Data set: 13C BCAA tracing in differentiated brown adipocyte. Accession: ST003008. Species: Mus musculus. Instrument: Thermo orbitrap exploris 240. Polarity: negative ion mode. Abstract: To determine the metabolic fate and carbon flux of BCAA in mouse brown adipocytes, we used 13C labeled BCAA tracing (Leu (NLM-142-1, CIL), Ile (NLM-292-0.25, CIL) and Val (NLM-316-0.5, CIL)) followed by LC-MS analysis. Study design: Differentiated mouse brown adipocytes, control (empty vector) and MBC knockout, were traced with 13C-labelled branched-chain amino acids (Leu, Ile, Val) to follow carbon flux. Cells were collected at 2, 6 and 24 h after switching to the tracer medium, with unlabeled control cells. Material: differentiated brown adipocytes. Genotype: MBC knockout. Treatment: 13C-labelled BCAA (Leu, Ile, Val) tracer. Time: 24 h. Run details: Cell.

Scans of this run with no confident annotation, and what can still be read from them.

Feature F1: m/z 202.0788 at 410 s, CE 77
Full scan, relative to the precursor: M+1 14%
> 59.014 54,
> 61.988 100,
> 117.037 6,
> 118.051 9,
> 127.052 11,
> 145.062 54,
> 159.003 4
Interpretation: Small ions: 127.052 C5H7N2O2-. Formula: undetermined. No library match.

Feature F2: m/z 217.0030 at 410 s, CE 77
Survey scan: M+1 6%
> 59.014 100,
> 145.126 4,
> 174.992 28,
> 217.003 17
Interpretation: Mass differences fit C2H2O to 174.992. Small ions: 59.014 C2H3O2-. Formula candidates: C4H11O6P2- (score 0.22, explains 51%). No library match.

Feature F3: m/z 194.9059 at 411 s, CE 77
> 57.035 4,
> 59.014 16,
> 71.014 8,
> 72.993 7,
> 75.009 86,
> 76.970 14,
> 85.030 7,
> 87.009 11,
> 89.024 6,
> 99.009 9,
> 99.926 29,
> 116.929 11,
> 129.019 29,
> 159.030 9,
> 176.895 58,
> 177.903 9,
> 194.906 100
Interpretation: Likely inorganic or metal-containing ion. This scan alone may not settle the call. Estimated probability 0.78. The spectrum may be mixed.

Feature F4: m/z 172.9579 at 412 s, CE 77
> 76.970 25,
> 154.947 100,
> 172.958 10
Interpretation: Mass differences fit H2O to 154.947. Formula candidates: C5H2ClN2OS- (score 0.24, explains 54%). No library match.

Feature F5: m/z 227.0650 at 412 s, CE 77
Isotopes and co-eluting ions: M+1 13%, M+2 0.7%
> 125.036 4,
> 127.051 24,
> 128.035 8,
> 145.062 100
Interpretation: Small ions: 145.062 C5H9N2O3-, 128.035 C5H6NO3-, 127.051 C5H7N2O2-. Formula: undetermined. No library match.

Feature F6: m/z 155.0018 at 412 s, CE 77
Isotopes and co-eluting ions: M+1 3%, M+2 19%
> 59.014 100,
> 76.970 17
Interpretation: Formula candidates: C3H7O5S- (score 0.81, explains 73%). If right, neutral C3H8O5S, [M-H]-. If C3H7O5S-: fragments: 76.970 CHO2S-, 59.014 C2H3O2-. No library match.

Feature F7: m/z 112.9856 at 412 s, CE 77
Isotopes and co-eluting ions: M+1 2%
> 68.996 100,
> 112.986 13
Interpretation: Likely Trifluoroacetic acid, O=C(O)C(F)(F)F (C2HF3O2, [M-H]-). Likely class: Carboxylic acids and derivatives. Estimated probability 0.82.
Peak formulas, by exact mass: 68.996 CF3-; 112.986 C2F3O2- (precursor)
Ranked candidates for C2HF3O2 [M-H]-: Trifluoroacetic acid, O=C(O)C(F)(F)F, p=0.82; other, p=0.18

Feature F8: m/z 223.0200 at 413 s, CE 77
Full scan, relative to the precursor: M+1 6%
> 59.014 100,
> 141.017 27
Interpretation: Likely salt cluster ion: C6H9O6Na2-. Estimated probability 0.97.

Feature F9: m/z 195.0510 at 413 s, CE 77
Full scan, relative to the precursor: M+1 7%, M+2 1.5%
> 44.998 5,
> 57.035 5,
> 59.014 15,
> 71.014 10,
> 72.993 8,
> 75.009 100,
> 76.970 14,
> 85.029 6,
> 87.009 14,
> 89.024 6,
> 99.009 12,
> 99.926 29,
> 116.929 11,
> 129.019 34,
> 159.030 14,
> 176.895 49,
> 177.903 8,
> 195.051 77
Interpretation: [M-H]- of C6H12O7; probably Gluconic acid, O=C(O)C(O)C(O)C(O)C(O)CO or a near isomer. Estimated probability 0.87.
Peak formulas, by exact mass: 44.998 CHO2-; 57.035 C3H5O-; 59.014 C2H3O2-; 71.014 C3H3O2-; 72.993 C2HO3-; 75.009 C2H3O3-; 85.029 C4H5O2-; 87.009 C3H3O3-; 89.024 C3H5O3-; 99.009 C4H3O3-; 129.019 C5H5O4-; 159.030 C6H7O5-; 195.051 C6H11O7- (precursor)
Ranked candidates for C6H12O7 [M-H]-: Gluconic acid, O=C(O)C(O)C(O)C(O)C(O)CO, p=0.87; other, p=0.13

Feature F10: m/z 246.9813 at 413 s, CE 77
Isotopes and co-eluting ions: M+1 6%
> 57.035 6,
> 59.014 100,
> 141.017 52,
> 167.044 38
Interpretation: Formula: undetermined. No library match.

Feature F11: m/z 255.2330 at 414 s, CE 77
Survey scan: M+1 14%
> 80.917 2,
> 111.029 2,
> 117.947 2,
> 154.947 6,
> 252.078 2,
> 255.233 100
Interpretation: Tentative composition C16H31O2-.

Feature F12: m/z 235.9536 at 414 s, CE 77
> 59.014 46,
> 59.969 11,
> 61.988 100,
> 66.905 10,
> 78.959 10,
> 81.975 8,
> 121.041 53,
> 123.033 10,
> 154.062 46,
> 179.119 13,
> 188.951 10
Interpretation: Formula: undetermined. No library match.

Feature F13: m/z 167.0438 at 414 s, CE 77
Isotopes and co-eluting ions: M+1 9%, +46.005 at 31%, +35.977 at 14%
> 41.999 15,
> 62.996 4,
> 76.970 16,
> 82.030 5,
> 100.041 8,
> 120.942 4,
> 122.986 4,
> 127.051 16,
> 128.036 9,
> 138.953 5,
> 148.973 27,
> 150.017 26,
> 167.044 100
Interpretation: Likely formula C5H10N2O3 ([M+Na-2H]-, ion C5H8N2NaO3-). Another ion of the same compound would help confirm this. Estimated probability 0.92.
Peak formulas, by exact mass: 41.999 CNO-; 82.030 C4H4NO-; 100.041 C4H6NO2-; 127.051 C5H7N2O2-; 128.036 C5H6NO3-; 150.017 C5H5NNaO3-; 167.044 C5H8N2NaO3- (precursor)

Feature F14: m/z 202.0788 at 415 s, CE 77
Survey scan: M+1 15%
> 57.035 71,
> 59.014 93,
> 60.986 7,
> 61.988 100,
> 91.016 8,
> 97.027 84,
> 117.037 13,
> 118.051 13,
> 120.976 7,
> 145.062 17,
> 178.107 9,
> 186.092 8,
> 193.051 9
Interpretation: Formula: undetermined. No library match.

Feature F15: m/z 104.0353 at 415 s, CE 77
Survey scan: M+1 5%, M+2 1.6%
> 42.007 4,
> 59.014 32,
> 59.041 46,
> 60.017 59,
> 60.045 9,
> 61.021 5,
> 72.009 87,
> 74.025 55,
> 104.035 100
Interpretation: Mass differences fit CH2O to 74.025, CH4O to 72.009, CH3NO to 59.014. Small ions: 74.025 C2H4NO2-, 72.009 C2H2NO2-, 59.014 C2H3O2-. Often a marker: 74.025 (glycinate); isomers are possible. Formula: undetermined. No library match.

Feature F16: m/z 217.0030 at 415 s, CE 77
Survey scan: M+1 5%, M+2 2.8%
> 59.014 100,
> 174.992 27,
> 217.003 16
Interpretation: Mass differences fit C2H2O to 174.992. Small ions: 59.014 C2H3O2-. Formula: undetermined. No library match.

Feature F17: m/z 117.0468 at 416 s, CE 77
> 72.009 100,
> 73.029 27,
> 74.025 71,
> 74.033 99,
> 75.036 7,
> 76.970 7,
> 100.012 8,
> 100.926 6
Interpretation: Formula: undetermined. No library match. The spectrum may be mixed.

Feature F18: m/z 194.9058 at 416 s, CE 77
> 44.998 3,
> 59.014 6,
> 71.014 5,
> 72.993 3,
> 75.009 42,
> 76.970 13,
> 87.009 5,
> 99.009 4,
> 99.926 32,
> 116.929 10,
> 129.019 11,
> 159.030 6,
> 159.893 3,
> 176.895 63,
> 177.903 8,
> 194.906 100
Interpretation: Likely inorganic or metal-containing ion. Estimated probability 0.80. The spectrum may be mixed.

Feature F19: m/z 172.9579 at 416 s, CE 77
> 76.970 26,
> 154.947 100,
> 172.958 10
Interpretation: Likely inorganic or metal-containing ion. Estimated probability 0.80.

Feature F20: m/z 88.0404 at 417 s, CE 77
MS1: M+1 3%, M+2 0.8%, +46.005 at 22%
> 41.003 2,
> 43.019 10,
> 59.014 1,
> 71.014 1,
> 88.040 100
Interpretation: [M-H]- of C3H7NO2; best candidate, uncertain: Lactamide, CC(O)C(N)=O. Estimated probability 0.66.
Peak formulas, by exact mass: 41.003 C2HO-; 43.019 C2H3O-; 59.014 C2H3O2-; 71.014 C3H3O2-; 88.040 C3H6NO2- (precursor)
Ranked candidates for C3H7NO2 [M-H]-: Lactamide, CC(O)C(N)=O, p=0.66; Alanine, CC(N)C(=O)O, p=0.04; other, p=0.30

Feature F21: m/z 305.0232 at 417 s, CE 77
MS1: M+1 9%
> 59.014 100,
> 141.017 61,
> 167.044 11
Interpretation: Likely salt cluster ion: C8H12O8Na3-. This scan alone may not settle the call. Estimated probability 0.94.

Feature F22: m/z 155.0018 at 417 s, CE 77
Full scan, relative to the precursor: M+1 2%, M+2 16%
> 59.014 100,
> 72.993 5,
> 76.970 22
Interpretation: Formula candidates: C3H7O5S- (score 0.90, explains 68%). If right, neutral C3H8O5S, [M-H]-. If C3H7O5S-: fragment formulas: 76.970 CHO2S-, 72.993 C2HO3-, 59.014 C2H3O2-. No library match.
